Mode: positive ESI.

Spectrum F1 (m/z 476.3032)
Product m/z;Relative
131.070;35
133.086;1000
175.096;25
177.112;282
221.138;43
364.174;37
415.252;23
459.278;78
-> Tentatively decaethylene glycol, OCCOCCOCCOCCOCCOCCOCCOCCOCCOCCO (C20H42O11, [M+NH4]+). Class: Organooxygen compounds. Estimated probability 0.61. RT 3.1 min.
Peak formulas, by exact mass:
  133.086: C6H13O3+
  177.112: C8H17O4+
  221.138: C10H21O5+
  459.278: C20H43O11+ (NH3 lost)
Chance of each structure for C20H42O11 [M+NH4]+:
  decaethylene glycol, OCCOCCOCCOCCOCCOCCOCCOCCOCCOCCO (0.61)
  not listed (0.39)

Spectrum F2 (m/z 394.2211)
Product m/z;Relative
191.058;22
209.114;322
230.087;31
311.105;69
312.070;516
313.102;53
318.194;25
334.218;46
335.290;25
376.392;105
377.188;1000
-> Ion formula probably C21H32NO6+. A better scan would help confirm this. RT 3.3 min.

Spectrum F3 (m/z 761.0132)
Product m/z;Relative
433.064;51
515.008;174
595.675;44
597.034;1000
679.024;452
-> Probably not a sample metabolite as such: salt cluster ion, C18H27O18Na10+. A better scan would help confirm this. Estimated probability 0.84. RT 3.3 min.

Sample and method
Source: Homo sapiens
Instrument: LTQ Orbitrap Velos
Preparation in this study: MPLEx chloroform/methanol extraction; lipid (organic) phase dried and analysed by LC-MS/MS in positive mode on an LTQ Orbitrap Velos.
Method: lipidomics, positive mode
Material: Calu-3 2B4 cells
Treatment: MERS-CoV delta35 mutant infection
Time: 0 hours
Project: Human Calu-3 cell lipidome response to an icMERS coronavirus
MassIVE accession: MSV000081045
